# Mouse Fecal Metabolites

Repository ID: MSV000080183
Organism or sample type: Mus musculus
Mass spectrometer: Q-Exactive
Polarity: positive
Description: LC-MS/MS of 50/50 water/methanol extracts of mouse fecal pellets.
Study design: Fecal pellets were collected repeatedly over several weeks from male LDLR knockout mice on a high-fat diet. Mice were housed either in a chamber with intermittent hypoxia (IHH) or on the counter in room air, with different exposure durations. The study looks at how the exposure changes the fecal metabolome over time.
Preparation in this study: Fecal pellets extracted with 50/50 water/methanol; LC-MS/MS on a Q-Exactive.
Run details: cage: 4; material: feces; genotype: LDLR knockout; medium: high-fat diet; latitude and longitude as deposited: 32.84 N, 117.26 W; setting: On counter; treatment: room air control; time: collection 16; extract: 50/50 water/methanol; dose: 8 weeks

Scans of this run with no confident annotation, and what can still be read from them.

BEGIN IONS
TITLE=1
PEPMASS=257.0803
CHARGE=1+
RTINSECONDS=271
56.9656 3
69.0708 3
81.0701 6
83.0864 5
91.0551 3 C7H7+
93.0707 3 C7H9+
95.0866 4
97.1023 3
103.0553 3 C8H7+
109.1026 3
131.0494 34 C9H7O+
132.0544 4
153.0183 50 C7H5O4+
154.0239 5
207.1251 4
216.1276 5
225.1322 11
228.2321 7
234.1414 4
240.2362 6
240.2682 9
257.0805 100 C15H13O4+ precursor
END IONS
Tentatively Pinocembrin, O=C1CC(c2ccccc2)Oc2cc(O)cc(O)c21 or a related isomer (C15H12O4, [M+H]+).
Possible structures for C15H12O4 [M+H]+ (probability): Pinocembrin, O=C1CC(c2ccccc2)Oc2cc(O)cc(O)c21: 32%; Pinocembrin chalcone, O=C(C=Cc1ccccc1)c1c(O)cc(O)cc1O: 12%; other: 56%

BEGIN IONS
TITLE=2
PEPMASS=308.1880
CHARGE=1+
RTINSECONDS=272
55.0551 3
57.0703 13 C4H9+
67.0545 4 C5H7+
69.0708 4
71.0858 11 C5H11+
81.0700 7 C6H9+
83.0864 5 C6H11+
85.1012 6 C6H13+
93.0709 3
95.0855 11 C7H11+
97.1022 4
99.0815 4
105.0714 3
107.0868 3
108.0127 4
109.1025 9
121.0299 3
126.0221 100 C2H8NO3S+
128.0194 3
183.1769 3
277.2201 3
291.2004 3
END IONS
C14H30NO4S+; most likely C14H29NO4S as [M+H]+. No structure assigned. Class: Fatty Acyls.
Possible structures for C14H29NO4S [M+H]+ (probability): Tau-C12:0, CCCCCCCCCCCC(=O)NCCS(=O)(=O)O: 20%; other: 80%

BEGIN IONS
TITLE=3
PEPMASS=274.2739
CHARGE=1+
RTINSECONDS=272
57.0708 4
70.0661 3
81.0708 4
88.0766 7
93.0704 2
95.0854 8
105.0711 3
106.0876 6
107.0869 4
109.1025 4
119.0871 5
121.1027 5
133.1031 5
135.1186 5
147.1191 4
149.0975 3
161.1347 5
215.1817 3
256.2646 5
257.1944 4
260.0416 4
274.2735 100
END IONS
Composition C16H36NO2+; not identified further. This scan alone may not settle the call.

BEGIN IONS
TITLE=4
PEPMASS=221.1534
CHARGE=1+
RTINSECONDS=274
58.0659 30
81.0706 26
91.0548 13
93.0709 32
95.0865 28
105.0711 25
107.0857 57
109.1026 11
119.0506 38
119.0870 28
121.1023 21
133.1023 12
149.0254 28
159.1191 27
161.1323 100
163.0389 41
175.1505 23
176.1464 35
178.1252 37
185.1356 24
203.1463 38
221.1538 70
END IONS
Composition C14H21O2+; not identified further. This scan alone may not settle the call.

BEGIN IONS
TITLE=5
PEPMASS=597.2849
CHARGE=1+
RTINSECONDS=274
59.0496 5 C3H7O+
81.0707 3
124.0774 3
126.0220 25 C2H8NO3S+
147.1187 3
149.1346 3
161.1326 5 C12H17+
175.1478 4 C13H19+
180.1019 100 C10H14NO2+
181.1052 29
201.1671 8 C12H25S+
208.0638 6 C7H14NO4S+
215.1825 4
303.1697 9 C17H23N2O3+
304.1725 10 C18H26NOS+
305.1830 5
339.2686 7 C24H35O+
463.2783 3
464.2828 52 C22H42NO9+
465.2863 17
466.2852 4
482.2948 6 C23H48NO5S2+
END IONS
Likely Taurochenodeoxycholic acid 3-sulfate, CC(CCC(=O)NCCS(=O)(=O)O)C1CCC2C3C(O)CC4CC(OS(=O)(=O)O)CCC4(C)C3CCC12C or a close isomer (C26H45NO9S2, [M+NH4]+). Class: Steroids and steroid derivatives.
Possible structures for C26H45NO9S2 [M+NH4]+ (probability): Taurochenodeoxycholic acid 3-sulfate, CC(CCC(=O)NCCS(=O)(=O)O)C1CCC2C3C(O)CC4CC(OS(=O)(=O)O)CCC4(C)C3CCC12C: 44%; Taurochenodeoxycholic acid 7-sulfate, CC(CCC(=O)NCCS(=O)(=O)O)C1CCC2C3C(OS(=O)(=O)O)CC4CC(O)CCC4(C)C3CCC12C: 8%; taurodeoxycholic acid 3-sulfate, CC(CCC(=O)NCCS(=O)(=O)O)C1CCC2C3CCC4CC(OS(=O)(=O)O)CCC4(C)C3CC(O)C12C: 7%; other: 41%

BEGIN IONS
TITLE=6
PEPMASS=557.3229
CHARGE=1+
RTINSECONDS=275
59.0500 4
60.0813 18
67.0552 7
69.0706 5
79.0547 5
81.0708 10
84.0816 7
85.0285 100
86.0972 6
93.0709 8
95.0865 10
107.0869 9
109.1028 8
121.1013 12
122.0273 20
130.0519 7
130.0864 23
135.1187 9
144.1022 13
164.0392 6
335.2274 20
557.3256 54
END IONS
By mass alone: 121.1013 C9H13+, 95.0865 C7H11+, 93.0709 C7H9+, 86.0972 C5H12N+, 85.0285 C4H5O2+, 84.0816 C5H10N+, 81.0708 C6H9+, 69.0706 C5H9+, 67.0552 C5H7+, 60.0813 C3H10N+. Often a marker: 85.0285 (the acylcarnitine marker); isomers are possible. No formula scored well. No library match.

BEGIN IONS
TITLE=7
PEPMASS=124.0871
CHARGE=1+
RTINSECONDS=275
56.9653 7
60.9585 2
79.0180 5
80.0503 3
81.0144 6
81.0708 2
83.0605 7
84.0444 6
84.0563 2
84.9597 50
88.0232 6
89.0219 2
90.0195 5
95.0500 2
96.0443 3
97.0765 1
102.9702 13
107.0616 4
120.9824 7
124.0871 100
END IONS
Best ion formula, uncertain: C6H10N3+. This spectrum alone may not be enough to confirm it.

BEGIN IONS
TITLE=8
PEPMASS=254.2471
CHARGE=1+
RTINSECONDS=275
56.0500 7 C3H6N+
57.0703 8 C4H9+
67.0551 5 C5H7+
69.0702 13 C5H9+
71.0865 7 C5H11+
79.0551 6 C6H7+
81.0700 13 C6H9+
83.0857 12 C6H11+
93.0699 7 C7H9+
95.0855 14 C7H11+
97.1022 5 C7H13+
107.0868 7
109.1025 9
121.1026 6
195.1411 4
212.2409 5
215.1225 5
223.1171 8
224.1250 17
224.2379 14 C15H30N+ loss of CH2O
236.2412 10
254.2475 100 C16H32NO+ precursor
END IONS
Composition C16H32NO+; not identified further.

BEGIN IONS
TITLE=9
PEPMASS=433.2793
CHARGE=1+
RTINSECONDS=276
81.0708 9 C6H9+
93.0699 5 C7H9+
95.0855 7 C7H11+
107.0868 5
109.1013 6 C8H13+
119.0870 4
121.1014 5 C9H13+
133.1015 5 C10H13+
135.1172 4 C10H15+
137.0460 100 C5H5N4O+
138.0501 7
147.1168 4 C11H15+
159.1192 7
161.1348 6
355.2645 6
373.2810 7
374.2757 5
397.3110 6
415.2708 33 C23H35N4O3+ loss of H2O
415.3254 7
416.2812 8
433.2827 10 C23H37N4O4+ precursor
END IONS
C23H37N4O4+; most likely C23H36N4O4 as [M+H]+. No structure assigned.

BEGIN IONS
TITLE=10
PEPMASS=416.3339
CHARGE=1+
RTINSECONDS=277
60.0812 11 C3H10N+
81.0699 5 C6H9+
85.0284 100 C4H5O2+
86.0318 5
95.0854 6 C7H11+
97.1012 4 C7H13+
107.0855 5 C8H11+
109.1012 5 C8H13+
121.1013 4 C9H13+
130.0653 9 C9H8N+
133.1014 3
135.1171 4
144.1020 3
145.1012 4 C11H13+
159.1166 4
213.1635 4
289.1540 6
339.2534 5 C20H35O4+ loss of C3H11NO
397.3095 20
398.3131 14
399.3203 4
416.3365 51 C23H46NO5+ precursor
END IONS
Best ion formula, uncertain: C23H46NO5+. This scan alone may not settle the call.

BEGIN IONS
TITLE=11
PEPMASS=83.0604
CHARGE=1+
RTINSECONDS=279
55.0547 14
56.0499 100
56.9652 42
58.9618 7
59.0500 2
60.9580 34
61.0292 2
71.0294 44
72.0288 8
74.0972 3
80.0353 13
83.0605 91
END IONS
Composition C4H7N2+; not identified further. This scan alone may not settle the call.

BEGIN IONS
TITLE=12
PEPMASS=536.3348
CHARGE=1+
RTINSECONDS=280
60.0811 4 C3H10N+
86.0965 13 C5H12N+
104.1070 52 C5H14NO+
105.1106 3
124.9999 5 C2H6O4P+
184.0736 100 C5H15NO4P+
185.0773 5
520.3400 6
536.3351 6 C26H51NO8P+ precursor
END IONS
Tentatively the lipid LPC 18:2;O (C26H50NO8P, [M+H]+).

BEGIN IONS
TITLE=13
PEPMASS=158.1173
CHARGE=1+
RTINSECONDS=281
55.9349 41
56.0500 25 C3H6N+
57.0708 8 C4H9+
69.0702 24 C5H9+ loss of C3H7NO2
70.0660 10 C4H8N+ loss of C4H8O2
86.0965 51 C5H12N+ loss of C3H4O2
90.9486 9
97.0086 8
102.0550 18 C4H8NO2+ loss of C4H8
107.9517 9
112.0759 20 C6H10NO+ loss of C2H6O
112.1121 100 C7H14N+ loss of CH2O2
113.9651 12
125.0027 20
125.9613 12
128.9509 43
130.1245 7
131.9761 17
135.9457 27
146.9615 36
153.9581 18
158.1198 25
END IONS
C8H16NO2+; most likely C8H15NO2 as [M+H]+. No structure assigned.

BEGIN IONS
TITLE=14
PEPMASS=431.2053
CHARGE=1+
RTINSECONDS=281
81.0701 5 C6H9+
84.0809 10
85.0285 8 C4H5O2+
95.0856 6 C7H11+
105.0701 4 C8H9+
107.0857 5 C8H11+
109.1026 5
111.0454 3
119.0856 5 C9H11+
121.1014 4 C9H13+
129.0564 4
133.0650 100 C9H9O+
133.1032 3
134.0685 10
135.1186 3
137.0461 50
147.1187 3
159.1191 7
355.2624 7
373.2744 9
413.3068 4
415.2705 16
END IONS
Best ion formula, uncertain: C24H31O7+. This scan alone may not settle the call.

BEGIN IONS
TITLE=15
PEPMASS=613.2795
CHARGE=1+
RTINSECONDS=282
59.0496 40 C3H7O+
86.0970 7 C5H12N+
97.0654 7 C6H9O+
107.0866 7 C8H11+
115.0764 7 C6H11O2+
117.0919 15 C6H13O2+
119.0867 7 C9H11+
126.0221 54 C2H8NO3S+
159.1181 8
199.1512 7 C12H23S+
208.0662 10 C10H12N2OS+•
209.1343 10
227.1459 10 C13H23OS+
227.1827 7 C14H27S+
319.2475 26
337.2516 43
338.2597 10
462.2682 100
463.2802 39 C25H39N2O6+
480.2803 33
481.2922 20
498.2997 19
END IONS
C26H49N2O10S2+; most likely C26H45NO10S2 as [M+NH4]+. No structure assigned. This scan alone may not settle the call.
Possible structures for C26H45NO10S2 [M+NH4]+ (probability): 3-Sulfocholyltaurine, CC(CCC(=O)NCCS(=O)(=O)O)C1CCC2C3C(O)CC4CC(OS(=O)(=O)O)CCC4(C)C3CC(O)C12C: 8%; CC(CCC(=O)NCCS(=O)(=O)O)C1CCC2C3C(OS(=O)(=O)O)CC4CC(O)CCC4(C)C3CC(O)C12C: 3%; other: 89%

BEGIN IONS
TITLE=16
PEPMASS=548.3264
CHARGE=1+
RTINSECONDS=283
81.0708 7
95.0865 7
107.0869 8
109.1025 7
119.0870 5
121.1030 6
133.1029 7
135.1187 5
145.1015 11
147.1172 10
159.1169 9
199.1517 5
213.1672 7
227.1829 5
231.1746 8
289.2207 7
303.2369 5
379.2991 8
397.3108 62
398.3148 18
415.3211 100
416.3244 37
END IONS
C27H50NO8S+; most likely C27H46O8S as [M+NH4]+. No structure assigned.

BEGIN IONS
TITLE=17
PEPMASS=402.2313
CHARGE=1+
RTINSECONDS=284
67.0546 17 C5H7+
79.0544 11 C6H7+
81.0700 26 C6H9+
93.0699 18 C7H9+
95.0855 23 C7H11+
107.0856 15 C8H11+
109.1025 13
119.0857 8 C9H11+
121.1013 27 C9H13+
126.0221 63 C2H8NO3S+
133.1031 9
135.1171 23 C10H15+
145.1015 8 C11H13+
147.1171 9 C11H15+
149.1328 12 C11H17+
159.1191 8
175.1509 8 C10H23S+
249.2215 10 C17H29O+
259.2100 8 C15H31OS+
277.2158 100 C18H29O2+
278.2191 23
402.2308 21 C20H36NO5S+ precursor
END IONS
Tentatively the lipid FA 18:3;O amide of taurine (C20H35NO5S, [M+H]+).

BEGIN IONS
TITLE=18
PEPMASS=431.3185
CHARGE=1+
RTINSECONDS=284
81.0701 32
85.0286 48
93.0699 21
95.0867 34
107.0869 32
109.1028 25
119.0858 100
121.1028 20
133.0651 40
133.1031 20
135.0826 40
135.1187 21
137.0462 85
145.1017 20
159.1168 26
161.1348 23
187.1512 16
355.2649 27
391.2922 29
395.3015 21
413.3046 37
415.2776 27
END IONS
Composition C27H43O4+; not identified further. This scan alone may not settle the call.

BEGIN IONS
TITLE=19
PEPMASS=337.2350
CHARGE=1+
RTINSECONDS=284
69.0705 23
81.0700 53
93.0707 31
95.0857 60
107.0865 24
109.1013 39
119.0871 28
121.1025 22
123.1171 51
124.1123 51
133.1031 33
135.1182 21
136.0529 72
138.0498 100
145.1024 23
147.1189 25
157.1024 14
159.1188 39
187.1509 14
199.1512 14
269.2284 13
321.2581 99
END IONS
By mass alone: 124.1123 C8H14N+, 123.1171 C9H15+, 109.1013 C8H13+, 107.0865 C8H11+, 95.0857 C7H11+, 93.0707 C7H9+, 81.0700 C6H9+, 69.0705 C5H9+. No formula scored well. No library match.

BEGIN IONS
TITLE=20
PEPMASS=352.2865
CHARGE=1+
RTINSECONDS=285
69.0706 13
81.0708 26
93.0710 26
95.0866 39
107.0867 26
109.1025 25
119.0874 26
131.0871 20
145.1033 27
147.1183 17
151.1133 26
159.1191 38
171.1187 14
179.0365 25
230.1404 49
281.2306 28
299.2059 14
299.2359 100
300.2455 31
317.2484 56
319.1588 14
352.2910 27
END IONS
Best ion formula, uncertain: C21H38NO3+. This scan alone may not settle the call.

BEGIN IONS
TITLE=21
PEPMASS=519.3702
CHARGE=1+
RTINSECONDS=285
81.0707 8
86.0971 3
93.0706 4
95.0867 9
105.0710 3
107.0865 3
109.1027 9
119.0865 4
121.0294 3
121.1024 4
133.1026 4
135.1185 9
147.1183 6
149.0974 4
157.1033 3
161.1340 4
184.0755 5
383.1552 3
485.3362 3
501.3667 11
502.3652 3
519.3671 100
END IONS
By mass alone: 119.0865 C9H11+, 107.0865 C8H11+, 105.0710 C8H9+, 95.0867 C7H11+, 93.0706 C7H9+, 86.0971 C5H12N+, 81.0707 C6H9+. No formula scored well. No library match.

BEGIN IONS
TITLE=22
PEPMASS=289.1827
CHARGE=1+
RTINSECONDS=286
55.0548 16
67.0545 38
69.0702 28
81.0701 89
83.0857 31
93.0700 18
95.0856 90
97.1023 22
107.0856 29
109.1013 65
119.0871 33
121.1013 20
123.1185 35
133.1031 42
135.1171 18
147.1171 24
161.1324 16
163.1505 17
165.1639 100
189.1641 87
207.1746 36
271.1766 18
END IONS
By mass alone: 165.1639 C12H21+, 109.1013 C8H13+, 97.1023 C7H13+, 95.0856 C7H11+, 83.0857 C6H11+, 81.0701 C6H9+, 69.0702 C5H9+, 67.0545 C5H7+, 55.0548 C4H7+. Ranked ion formulas (unconfirmed): C15H29O3S+ (79% of fragment height). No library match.
